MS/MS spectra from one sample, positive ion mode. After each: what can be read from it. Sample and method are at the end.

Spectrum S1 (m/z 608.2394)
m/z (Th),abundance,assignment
58.0658,0.12,
69.0340,0.06,C4H5O+
85.0288,0.15,C4H5O2+
86.0606,0.17,
87.0446,0.30,C4H7O2+
91.0398,0.04,C3H7O3+
97.0290,0.06,C5H5O2+
104.0710,1.00,
127.0395,0.14,C6H7O3+
145.0496,0.16,C6H9O4+
163.0598,0.18,C6H11O5+
254.2901,0.03,
265.2974,0.03,
289.0918,0.03,
300.9708,0.16,
325.1122,0.04,
What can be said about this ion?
Ion formula probably C22H42NO18+. Retention 1.4 min. Collision energy 40.

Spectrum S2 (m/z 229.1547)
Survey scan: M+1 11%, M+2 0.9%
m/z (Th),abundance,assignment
58.0658,0.03,C3H8N+
59.0736,0.01,
60.0815,0.04,C3H10N+ protonated trimethylamine
70.0658,0.15,C4H8N+ pyrrolinium (proline/pyrrolidine immonium)
96.0811,0.01,
114.0553,0.02,C5H8NO2+
114.0915,0.01,C6H12NO+
116.0706,0.01,
124.0758,0.02,C7H10NO+
127.0323,0.01,
142.0862,0.23,C7H12NO2+
170.0815,0.01,C8H12NO3+
215.2532,0.01,
215.2755,0.01,
229.1544,1.00,C11H21N2O3+ precursor
Annotation?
[M]+ of C11H21N2O3, probably Tmap, CC(C(=O)N1CCCC1C(=O)[O-])[N+](C)(C)C. Retention 1.4 min. Collision energy 40.
Possible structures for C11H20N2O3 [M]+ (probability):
- Tmap, CC(C(=O)N1CCCC1C(=O)[O-])[N+](C)(C)C 70%
- none of these 30%

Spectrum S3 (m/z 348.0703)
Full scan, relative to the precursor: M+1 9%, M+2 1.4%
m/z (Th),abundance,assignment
97.0288,0.07,C5H5O2+
136.0616,1.00,
348.0680,0.11,C10H15N5O7P+ precursor
Which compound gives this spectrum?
[M+H]+ of C10H14N5O7P, probably adenosine 5'-monophosphate, Nc1ncnc2c1ncn2C1OC(COP(=O)(O)O)C(O)C1O. Retention 1.4 min. Collision energy 40.
Possible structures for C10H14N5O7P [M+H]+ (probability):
- adenosine 5'-monophosphate, Nc1ncnc2c1ncn2C1OC(COP(=O)(O)O)C(O)C1O 79%
- 2'-Adenylic acid, Nc1ncnc2c1ncn2C1OC(CO)C(O)C1OP(=O)(O)O 5%
- 3'-AMP, Nc1ncnc2c1ncn2C1OC(CO)C(OP(=O)(O)O)C1O 4%
- 7-(5-O-phosphono-ribofuranosyl)-7H-purin-2-amine, N=c1nc2ncn(C3OC(COP(=O)(O)O)C(O)C3O)c2c[nH]1 3%
- none of these 9%

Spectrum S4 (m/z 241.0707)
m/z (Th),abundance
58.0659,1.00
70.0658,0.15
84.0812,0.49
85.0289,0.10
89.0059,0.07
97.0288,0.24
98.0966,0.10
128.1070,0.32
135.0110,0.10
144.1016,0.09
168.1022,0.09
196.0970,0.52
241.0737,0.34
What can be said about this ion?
Small ions: 97.0288 C5H5O2+, 85.0289 C4H5O2+, 70.0658 C4H8N+, 58.0659 C3H8N+. The spectrum may be mixed. Retention 1.4 min. Collision energy 40.

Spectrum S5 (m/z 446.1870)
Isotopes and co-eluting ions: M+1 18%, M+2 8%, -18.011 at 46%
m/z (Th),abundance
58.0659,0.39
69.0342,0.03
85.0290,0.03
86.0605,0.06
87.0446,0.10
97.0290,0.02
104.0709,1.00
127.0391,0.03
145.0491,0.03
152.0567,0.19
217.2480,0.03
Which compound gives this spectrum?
Small ions: 104.0709 C4H10NO2+, 87.0446 C4H7O2+, 86.0605 C4H8NO+, 58.0659 C3H8N+. Retention 1.4 min. Collision energy 40.

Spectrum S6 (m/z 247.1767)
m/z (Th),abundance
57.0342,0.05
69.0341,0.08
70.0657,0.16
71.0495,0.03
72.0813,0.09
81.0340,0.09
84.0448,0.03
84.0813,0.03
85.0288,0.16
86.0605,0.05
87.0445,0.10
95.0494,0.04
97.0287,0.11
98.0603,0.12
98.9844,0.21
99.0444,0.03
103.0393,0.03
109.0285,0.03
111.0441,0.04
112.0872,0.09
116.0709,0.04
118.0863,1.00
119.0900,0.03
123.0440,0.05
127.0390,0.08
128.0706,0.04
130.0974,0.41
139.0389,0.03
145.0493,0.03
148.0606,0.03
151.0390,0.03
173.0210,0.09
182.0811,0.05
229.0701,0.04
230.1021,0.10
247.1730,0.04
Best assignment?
Small ions: 130.0974 C5H12N3O+, 118.0863 C5H12NO2+, 112.0872 C5H10N3+, 98.0603 C5H8NO+, 86.0605 C4H8NO+, 81.0340 C5H5O+, 72.0813 C4H10N+, 70.0657 C4H8N+. Possible markers: 70.0657 (proline immonium). Formula candidates: C10H23N4O3+ 0.40. The spectrum may be mixed. Retention 1.4 min. Collision energy 40.

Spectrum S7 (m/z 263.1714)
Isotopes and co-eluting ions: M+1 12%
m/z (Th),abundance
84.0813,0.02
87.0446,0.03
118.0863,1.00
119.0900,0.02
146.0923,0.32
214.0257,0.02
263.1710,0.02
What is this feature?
Formula candidates: C10H23N4O4+ 0.86. The first would be C10H22N4O4 as [M+H]+. Under C10H23N4O4+: main product ions: 146.0923 C5H12N3O2+, 118.0863 C5H12NO2+. Retention 1.4 min. Collision energy 40.

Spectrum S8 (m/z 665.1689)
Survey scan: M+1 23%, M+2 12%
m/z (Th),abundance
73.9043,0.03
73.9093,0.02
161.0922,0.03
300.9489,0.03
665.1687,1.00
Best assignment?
Ion formula C25H38KO18+; adduct and structure open. Another ion of the same compound would help confirm this. Retention 1.4 min. Collision energy 40.

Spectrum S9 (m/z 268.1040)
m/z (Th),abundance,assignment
136.0615,1.00,C5H6N5+
268.1044,0.15,C10H14N5O4+ precursor
What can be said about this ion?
Likely Adenosine, Nc1ncnc2c1ncn2C1OC(CO)C(O)C1O or a close isomer (C10H13N5O4, [M+H]+). Retention 1.4 min. Collision energy 40.
Possible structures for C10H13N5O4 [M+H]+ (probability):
- Adenosine, Nc1ncnc2c1ncn2C1OC(CO)C(O)C1O 45%
- none of these 55%

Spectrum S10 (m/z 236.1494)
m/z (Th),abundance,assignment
57.0343,0.04,
58.0659,0.07,C3H8N+
59.0736,0.05,
60.0817,0.02,
75.0447,0.02,
87.0446,0.05,C4H7O2+
118.0863,1.00,C5H12NO2+
119.0899,0.91,
218.1024,0.06,
236.1489,0.77,C10H22NO5+ precursor
Identity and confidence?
Ion formula probably C10H22NO5+. The spectrum may be mixed. Retention 1.4 min. Collision energy 40.

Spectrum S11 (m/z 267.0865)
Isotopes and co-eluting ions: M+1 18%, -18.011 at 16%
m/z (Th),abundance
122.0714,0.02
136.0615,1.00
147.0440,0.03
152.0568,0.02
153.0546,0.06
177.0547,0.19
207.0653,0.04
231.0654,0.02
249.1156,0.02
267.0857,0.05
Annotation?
Ion formula probably C13H15O6+. Another ion of the same compound would help confirm this. Some main peaks are unassigned, so the spectrum may be mixed. Retention 1.4 min. Collision energy 40.

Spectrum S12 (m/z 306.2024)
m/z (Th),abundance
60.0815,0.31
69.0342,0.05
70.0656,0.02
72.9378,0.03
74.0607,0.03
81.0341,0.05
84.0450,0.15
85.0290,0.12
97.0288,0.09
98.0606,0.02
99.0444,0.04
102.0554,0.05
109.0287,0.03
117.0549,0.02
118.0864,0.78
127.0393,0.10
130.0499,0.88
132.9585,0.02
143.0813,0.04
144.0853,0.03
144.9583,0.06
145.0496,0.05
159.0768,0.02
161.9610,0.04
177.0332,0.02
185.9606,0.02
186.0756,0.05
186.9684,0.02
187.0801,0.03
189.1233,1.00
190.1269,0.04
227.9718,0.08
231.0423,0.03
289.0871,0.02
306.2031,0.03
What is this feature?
Small ions: 130.0499 C5H8NO3+, 127.0393 C6H7O3+, 118.0864 C5H12NO2+, 102.0554 C4H8NO2+, 97.0288 C5H5O2+, 85.0290 C4H5O2+, 84.0450 C4H6NO+, 69.0342 C4H5O+, 60.0815 C3H10N+. Possible markers: 84.0450 (glutamate or glutamine fragment). Retention 1.4 min. Collision energy 40.

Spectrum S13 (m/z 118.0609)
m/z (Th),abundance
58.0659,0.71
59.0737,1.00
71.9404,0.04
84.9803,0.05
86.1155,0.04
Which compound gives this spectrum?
Ion formula probably C3H8N3O2+. The spectrum may be mixed. Retention 1.4 min. Collision energy 40.

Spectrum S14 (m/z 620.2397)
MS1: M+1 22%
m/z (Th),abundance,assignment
70.0658,0.39,C4H8N+
116.0708,1.00,C5H10NO2+
145.0503,0.02,
214.1635,0.15,
214.1888,0.03,
300.9796,0.04,
What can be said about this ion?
Ion formula probably C23H42NO18+. Retention 1.4 min. Collision energy 40.

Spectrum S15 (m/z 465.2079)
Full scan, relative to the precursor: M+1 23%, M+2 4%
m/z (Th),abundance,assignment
55.0186,0.02,
69.0341,0.05,C4H5O+
70.0657,0.02,
71.0498,0.16,C4H7O+
81.0341,0.02,
85.0289,0.07,C4H5O2+
97.0289,0.04,C5H5O2+
98.0604,0.36,C5H8NO+
99.0444,0.20,C5H7O2+
116.0708,0.20,C5H10NO2+
127.0390,0.02,
138.0549,0.04,C7H8NO2+
140.0706,0.03,C7H10NO2+
142.0860,0.03,C7H12NO2+
148.0756,0.02,
152.0703,0.04,C8H10NO2+
157.0974,0.02,
170.0813,0.02,
176.0707,0.12,C10H10NO2+
178.0861,0.03,C10H12NO2+
188.0918,0.08,C8H14NO4+
190.0864,0.04,C11H12NO2+
194.0820,0.02,
203.1399,0.02,
208.0979,0.02,
218.0814,0.09,C12H12NO3+
220.0973,0.02,
235.1078,0.17,C12H15N2O3+
236.0902,0.02,
238.1075,0.05,C12H16NO4+
250.1073,0.11,C13H16NO4+
285.1442,0.03,C13H21N2O5+
286.1295,0.02,
303.1549,0.65,C13H23N2O6+
304.1603,0.04,
465.2077,1.00,C19H33N2O11+ precursor
What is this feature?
Tentatively COC1=C(NC(CCC(N)=O)COC2OC(CO)C(O)C(O)C2O)CC(O)(CO)CC1=O or a related isomer (C19H32N2O11, [M+H]+). Retention 1.4 min. Collision energy 40.
Possible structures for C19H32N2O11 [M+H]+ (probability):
- COC1=C(NC(CCC(N)=O)COC2OC(CO)C(O)C(O)C2O)CC(O)(CO)CC1=O 26%
- COC1=C(NC(CCC(N)=O)COC2C(CO)OC(O)C(O)C2O)CC(O)(CO)CC1=O 13%
- none of these 61%

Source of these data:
Organism: Triticum aestivum
MS platform: Thermo Q Exactive HF-X Orbitrap
This injection: material: grain; strain: Zhoumai 22; method: positive polarity, C18; extract: 80% methanol; chromatography: Reversed phase; Thermo Hypersil GOLD C18 (100 x 2.1mm, 1.9um); cultivar: ZM22
Title: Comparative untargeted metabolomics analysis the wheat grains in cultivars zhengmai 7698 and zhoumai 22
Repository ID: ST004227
